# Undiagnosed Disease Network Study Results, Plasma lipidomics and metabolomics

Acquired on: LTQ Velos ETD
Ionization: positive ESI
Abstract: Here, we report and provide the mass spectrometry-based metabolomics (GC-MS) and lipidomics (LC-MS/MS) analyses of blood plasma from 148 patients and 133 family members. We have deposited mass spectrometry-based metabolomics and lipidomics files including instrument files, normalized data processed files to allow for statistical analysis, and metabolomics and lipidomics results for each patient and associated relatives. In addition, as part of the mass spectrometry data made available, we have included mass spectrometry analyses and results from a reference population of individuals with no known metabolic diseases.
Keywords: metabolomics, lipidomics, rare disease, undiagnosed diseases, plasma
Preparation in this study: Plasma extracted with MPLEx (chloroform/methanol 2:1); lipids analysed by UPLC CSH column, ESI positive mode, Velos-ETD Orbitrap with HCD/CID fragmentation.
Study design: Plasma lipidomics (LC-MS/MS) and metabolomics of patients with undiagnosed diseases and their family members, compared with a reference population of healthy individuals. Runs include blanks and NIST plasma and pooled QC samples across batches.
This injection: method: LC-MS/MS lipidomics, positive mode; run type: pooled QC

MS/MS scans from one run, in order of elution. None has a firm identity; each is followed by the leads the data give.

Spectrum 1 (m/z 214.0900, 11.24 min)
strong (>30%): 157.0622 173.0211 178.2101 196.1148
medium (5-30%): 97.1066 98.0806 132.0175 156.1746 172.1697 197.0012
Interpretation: Formula: undetermined. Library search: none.

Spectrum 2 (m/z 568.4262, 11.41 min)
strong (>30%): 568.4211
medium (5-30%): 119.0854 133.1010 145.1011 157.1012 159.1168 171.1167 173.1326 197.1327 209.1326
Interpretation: Small ions: 159.1168 C12H15+, 157.1012 C12H13+, 145.1011 C11H13+, 133.1010 C10H13+, 119.0854 C9H11+. Tentative formulas, best first: C36H59NO2P+ (score 0.13, explains 100%). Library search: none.

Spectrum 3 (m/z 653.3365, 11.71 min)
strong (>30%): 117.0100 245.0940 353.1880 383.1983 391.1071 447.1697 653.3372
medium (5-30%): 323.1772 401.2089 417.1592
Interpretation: Best ion formula, uncertain: C34H55O8P2+. Confidence 0.57.

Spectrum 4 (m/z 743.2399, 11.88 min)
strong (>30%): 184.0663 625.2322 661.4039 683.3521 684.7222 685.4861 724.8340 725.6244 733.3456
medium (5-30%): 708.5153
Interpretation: Best ion formula, uncertain: C33H43O19+. This scan alone may not settle the call. Much of the strong signal is not assigned to this ion.

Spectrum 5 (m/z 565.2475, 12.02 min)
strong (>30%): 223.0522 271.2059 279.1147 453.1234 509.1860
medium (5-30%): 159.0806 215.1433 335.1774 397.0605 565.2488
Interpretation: Mass differences fit C4H8 to 509.1860. Assigned ions: 509.1860 C25H35O7P2+, 453.1234 C21H27O7P2+, 223.0522 C11H12O3P+. Best ion formula, uncertain: C29H43O7P2+. Confidence 0.58.

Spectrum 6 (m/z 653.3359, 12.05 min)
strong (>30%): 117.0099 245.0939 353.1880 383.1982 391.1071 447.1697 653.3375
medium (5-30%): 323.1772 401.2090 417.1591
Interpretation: Peaks explained: 447.1697 C20H33O7P2+, 391.1071 C16H25O7P2+, 353.1880 C19H30O4P+, 245.0939 C11H18O4P+. Best ion formula, uncertain: C34H55O8P2+. Confidence 0.57.

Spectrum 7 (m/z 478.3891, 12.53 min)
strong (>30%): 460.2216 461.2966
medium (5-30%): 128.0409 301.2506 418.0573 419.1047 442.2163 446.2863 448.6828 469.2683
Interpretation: Best ion formula, uncertain: C29H52NO4+. This scan alone may not settle the call. Much of the strong signal is not assigned to this ion.

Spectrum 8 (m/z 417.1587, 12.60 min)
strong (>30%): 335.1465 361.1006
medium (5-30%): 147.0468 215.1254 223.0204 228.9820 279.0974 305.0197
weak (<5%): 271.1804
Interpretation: Best ion formula, uncertain: C19H31O6P2+. This scan alone may not settle the call. Much of the strong signal is not assigned to this ion.

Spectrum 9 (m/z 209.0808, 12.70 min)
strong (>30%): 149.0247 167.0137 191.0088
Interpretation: Best ion formula, uncertain: C11H13O4+. This scan alone may not settle the call. Much of the strong signal is not assigned to this ion.

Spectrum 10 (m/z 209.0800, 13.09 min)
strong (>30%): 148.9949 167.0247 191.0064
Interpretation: Best ion formula, uncertain: C11H13O4+. This scan alone may not settle the call. Much of the strong signal is not assigned to this ion.

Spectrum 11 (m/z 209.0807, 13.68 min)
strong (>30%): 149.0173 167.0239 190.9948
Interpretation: Best ion formula, uncertain: C11H13O4+. This scan alone may not settle the call. Much of the strong signal is not assigned to this ion.

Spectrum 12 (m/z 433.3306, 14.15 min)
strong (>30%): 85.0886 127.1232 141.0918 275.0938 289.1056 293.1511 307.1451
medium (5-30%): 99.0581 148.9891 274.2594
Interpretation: Best ion formula, uncertain: C27H45O4+. This scan alone may not settle the call. Much of the strong signal is not assigned to this ion.

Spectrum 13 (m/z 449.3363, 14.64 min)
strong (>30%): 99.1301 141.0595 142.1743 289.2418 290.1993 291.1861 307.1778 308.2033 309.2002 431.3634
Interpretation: Best ion formula, uncertain: C26H45N2O4+. This scan alone may not settle the call. Much of the strong signal is not assigned to this ion.

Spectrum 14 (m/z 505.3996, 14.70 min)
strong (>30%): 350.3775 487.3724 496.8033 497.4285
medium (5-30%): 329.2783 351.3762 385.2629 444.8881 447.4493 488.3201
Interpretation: Best ion formula, uncertain: C30H53N2O4+. This scan alone may not settle the call. Much of the strong signal is not assigned to this ion.

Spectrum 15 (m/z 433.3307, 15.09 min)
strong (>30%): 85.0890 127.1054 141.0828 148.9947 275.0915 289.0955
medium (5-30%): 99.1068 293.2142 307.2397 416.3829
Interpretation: Best ion formula, uncertain: C27H45O4+. This scan alone may not settle the call. Much of the strong signal is not assigned to this ion.
